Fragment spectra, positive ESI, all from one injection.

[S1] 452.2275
389.1954 (I=100) C22H29O6+; 347.1851 (I=63) C20H27O5+; 357.1700 (I=25) C21H25O5+; 417.1846 (I=25); 403.1734 (I=25) C22H27O7+; 435.2008 (I=21) C23H31O8+; 385.1626 (I=18); 329.1751 (I=17) C20H25O4+; 325.1433 (I=14) C20H21O4+; 269.1537 (I=13) C18H21O2+; 417.2300 (I=13); 339.1588 (I=13) C21H23O4+; 297.1480 (I=13); 255.1376 (I=12) C17H19O2+; 315.1570 (I=12); 283.1325 (I=11); 399.2180 (I=10); 251.1434 (I=10); 107.0854 (I=10) C8H11+; 343.1529 (I=9) C20H23O5+; 311.1636 (I=9) C20H23O3+; 121.1012 (I=9) C9H13+
Call: C23H34NO8+; most likely C23H30O8 as [M+NH4]+. No structure assigned. A better scan would help confirm this. Elutes at 512 s.

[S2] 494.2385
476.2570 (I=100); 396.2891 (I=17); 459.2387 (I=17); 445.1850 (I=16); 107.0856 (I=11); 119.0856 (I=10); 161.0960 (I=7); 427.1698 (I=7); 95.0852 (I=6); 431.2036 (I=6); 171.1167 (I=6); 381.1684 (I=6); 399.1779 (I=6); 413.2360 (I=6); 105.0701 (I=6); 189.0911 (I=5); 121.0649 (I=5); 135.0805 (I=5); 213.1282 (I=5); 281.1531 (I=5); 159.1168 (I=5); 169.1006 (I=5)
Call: By mass alone: 171.1167 C13H15+, 169.1006 C13H13+, 159.1168 C12H15+, 135.0805 C9H11O+, 121.0649 C8H9O+, 119.0856 C9H11+, 107.0856 C8H11+, 105.0701 C8H9+, 95.0852 C7H11+. Formula: undetermined. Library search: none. Elutes at 518 s.

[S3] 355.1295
355.1284 (I=100) C19H19N2O5+ precursor; 261.0869 (I=27) C13H13N2O4+; 229.0610 (I=24) C12H9N2O3+; 246.0638 (I=6) C12H10N2O4+•; 340.1059 (I=5) C18H16N2O5+•; 201.0656 (I=3) C11H9N2O2+; 221.0805 (I=2) C12H13O4+; 233.0917 (I=2) C12H13N2O3+; 323.1495 (I=2); 262.0937 (I=2); 230.0680 (I=1); 171.1170 (I=1) C13H15+; 199.1111 (I=1) C14H15O+; 123.0804 (I=1) C8H11O+; 218.0686 (I=1); 245.1175 (I=1) C15H17O3+; 189.1270 (I=1)
Call: C19H19N2O5+; most likely C19H18N2O5 as [M+H]+. No structure assigned. Elutes at 532 s.

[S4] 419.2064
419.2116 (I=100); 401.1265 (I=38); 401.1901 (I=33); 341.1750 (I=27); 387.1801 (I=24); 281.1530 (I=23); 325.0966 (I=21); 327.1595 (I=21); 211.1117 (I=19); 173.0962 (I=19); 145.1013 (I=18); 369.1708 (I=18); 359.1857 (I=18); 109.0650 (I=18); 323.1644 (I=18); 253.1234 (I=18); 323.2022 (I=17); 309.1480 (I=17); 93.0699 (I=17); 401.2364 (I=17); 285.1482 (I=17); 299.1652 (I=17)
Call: Losses from the precursor: CH4O to 387.1801, C2H4O2 to 359.1857. By mass alone: 145.1013 C11H13+, 109.0650 C7H9O+, 93.0699 C7H9+. Formula: undetermined. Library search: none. Elutes at 531 s.

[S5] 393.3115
393.3112 (I=100) C23H41N2O3+ precursor; 375.3009 (I=75) C23H39N2O2+; 266.2477 (I=52) C17H32NO+; 315.1585 (I=11); 255.1380 (I=10); 301.1427 (I=10); 81.0700 (I=9) C6H9+; 283.1330 (I=8); 343.1543 (I=8); 269.1535 (I=8); 107.0857 (I=7) C8H11+; 361.1639 (I=7); 375.1771 (I=7); 333.1684 (I=7); 119.0855 (I=7) C9H11+; 241.1240 (I=7); 213.1274 (I=7) C15H17O+; 297.1472 (I=7); 121.1012 (I=6) C9H13+; 273.1488 (I=6); 199.1118 (I=6) C14H15O+; 109.0649 (I=6) C7H9O+
Call: Ion formula probably C23H41N2O3+. Elutes at 513 s.

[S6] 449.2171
449.2173 (I=100) C24H33O8+ precursor; 123.0804 (I=29) C8H11O+; 119.0856 (I=28) C9H11+; 135.0804 (I=26) C9H11O+; 353.1757 (I=24) C22H25O4+; 325.1800 (I=23) C21H25O3+; 213.0913 (I=23) C14H13O2+; 339.1589 (I=22) C21H23O4+; 329.1749 (I=22) C20H25O4+; 241.1230 (I=22) C16H17O2+; 311.1644 (I=21) C20H23O3+; 371.1826 (I=21); 229.1226 (I=21) C15H17O2+; 95.0493 (I=19) C6H7O+; 187.1123 (I=14) C13H15O+; 107.0854 (I=14) C8H11+; 343.1907 (I=14) C21H27O4+; 293.1540 (I=13); 121.1014 (I=13) C9H13+; 195.1182 (I=13); 145.1013 (I=13) C11H13+; 335.1638 (I=13) C22H23O3+
Call: Ion formula probably C24H33O8+. Elutes at 514 s.

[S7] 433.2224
433.2274 (I=100) C24H33O7+ precursor; 355.1902 (I=65) C22H27O4+; 415.2106 (I=50) C24H31O6+; 135.0802 (I=41) C9H11O+; 107.0856 (I=39) C8H11+; 199.1114 (I=38) C14H15O+; 143.0855 (I=38) C11H11+; 173.0962 (I=38) C12H13O+; 177.0906 (I=38) C11H13O2+; 383.1863 (I=37) C23H27O5+; 145.1011 (I=37) C11H13+; 173.1327 (I=37) C13H17+; 295.1685 (I=36) C20H23O2+; 119.0853 (I=36) C9H11+; 187.1119 (I=35) C13H15O+; 401.1984 (I=35); 93.0699 (I=34) C7H9+; 309.1475 (I=34); 253.1215 (I=34) C17H17O2+; 227.1068 (I=34) C15H15O2+; 295.1316 (I=34); 369.2080 (I=33) C23H29O4+
Call: C24H33O7+; most likely C24H32O7 as [M+H]+. No structure assigned. Elutes at 529 s.

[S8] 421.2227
421.2277 (I=100); 255.1386 (I=78) C17H19O2+; 403.2115 (I=77) C23H31O6+; 183.1172 (I=71) C14H15+; 329.1761 (I=70) C20H25O4+; 311.1638 (I=69) C20H23O3+; 389.1976 (I=69) C22H29O6+; 283.1693 (I=68) C19H23O2+; 343.1902 (I=66) C21H27O4+; 283.1320 (I=64); 217.1230 (I=64) C14H17O2+; 297.1485 (I=63); 227.1064 (I=62) C15H15O2+; 95.0856 (I=61) C7H11+; 157.1009 (I=60) C12H13+; 161.0963 (I=60) C11H13O+; 223.1121 (I=60) C16H15O+; 173.0957 (I=58) C12H13O+; 371.1849 (I=57) C22H27O5+; 133.1010 (I=57) C10H13+; 361.2016 (I=57) C21H29O5+; 109.0647 (I=57) C7H9O+
Call: Ion formula probably C23H33O7+. Elutes at 537 s.

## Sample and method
Source given for the study: environmental samples
Acquired on: Q Exactive
Material: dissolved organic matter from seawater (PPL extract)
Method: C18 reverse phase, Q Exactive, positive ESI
Extract: solid phase extraction (PPL), methanol
Title: Lab ETNP 2017 and 2018
Tags: DOM, marine metabolomes
MassIVE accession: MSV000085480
